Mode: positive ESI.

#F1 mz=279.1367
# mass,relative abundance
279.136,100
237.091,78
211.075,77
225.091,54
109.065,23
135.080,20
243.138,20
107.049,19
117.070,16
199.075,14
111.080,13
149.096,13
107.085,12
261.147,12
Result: Mass differences fit C3H6 to 237.091, C5H8 to 211.075. By mass alone: 135.080 C9H11O+, 117.070 C9H9+, 111.080 C7H11O+, 109.065 C7H9O+, 107.049 C7H7O+. Retention 207 s.

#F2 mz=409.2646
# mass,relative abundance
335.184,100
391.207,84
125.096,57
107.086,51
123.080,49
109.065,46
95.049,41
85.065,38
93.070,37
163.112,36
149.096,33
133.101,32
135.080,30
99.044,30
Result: By mass alone: 125.096 C8H13O+, 123.080 C8H11O+, 109.065 C7H9O+, 107.086 C8H11+, 95.049 C6H7O+. Retention 214 s.

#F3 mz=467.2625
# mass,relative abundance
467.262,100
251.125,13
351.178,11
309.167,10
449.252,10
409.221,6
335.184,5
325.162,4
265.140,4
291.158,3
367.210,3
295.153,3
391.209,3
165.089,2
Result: Likely formula C23H40O8 ([M+Na]+, ion C23H40NaO8+). A better scan would help confirm this. Retention 214 s.

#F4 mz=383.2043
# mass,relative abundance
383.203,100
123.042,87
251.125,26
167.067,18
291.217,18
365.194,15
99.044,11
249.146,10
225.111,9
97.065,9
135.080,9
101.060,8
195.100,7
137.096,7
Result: Peaks explained: 251.125 C12H20NaO4+, 123.042 C5H8NaO2+. Best ion formula, uncertain: C18H32NaO7+. Retention 214 s.

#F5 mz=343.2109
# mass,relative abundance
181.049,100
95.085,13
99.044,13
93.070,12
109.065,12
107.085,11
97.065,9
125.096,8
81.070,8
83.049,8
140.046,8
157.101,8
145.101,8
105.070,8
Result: Best ion formula, uncertain: C18H31O6+. Retention 216 s.

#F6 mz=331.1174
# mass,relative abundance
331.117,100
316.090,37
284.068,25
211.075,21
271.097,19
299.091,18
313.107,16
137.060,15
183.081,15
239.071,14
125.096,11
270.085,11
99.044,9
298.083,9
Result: Likely formula C18H18O6 ([M+H]+, ion C18H19O6+). Retention 217 s.

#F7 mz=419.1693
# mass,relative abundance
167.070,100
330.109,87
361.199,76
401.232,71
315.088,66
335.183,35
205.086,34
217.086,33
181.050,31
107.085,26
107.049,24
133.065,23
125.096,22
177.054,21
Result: Peaks explained: 217.086 C13H13O3+, 205.086 C12H13O3+, 181.050 C9H9O4+, 167.070 C9H11O3+. [M+H]+ of C22H26O8; best candidate, uncertain: syringaresinol, COc1cc(C2OCC3C(c4cc(OC)c(O)c(OC)c4)OCC23)cc(OC)c1O. Retention 218 s.
Structure candidates for C22H26O8 [M+H]+, most likely first: 0.68 syringaresinol, COc1cc(C2OCC3C(c4cc(OC)c(O)c(OC)c4)OCC23)cc(OC)c1O | 0.32 not listed

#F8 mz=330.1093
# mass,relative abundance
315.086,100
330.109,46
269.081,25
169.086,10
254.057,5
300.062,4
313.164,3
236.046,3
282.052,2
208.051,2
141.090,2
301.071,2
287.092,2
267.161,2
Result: Likely metal adduct ion. Retention 218 s.

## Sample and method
Organism listed for the study: Homo sapiens
MS platform: Q Exactive
Setting: house
Extract: ethanol
Material: surface swab
Dataset: Homechem LCMS data
MassIVE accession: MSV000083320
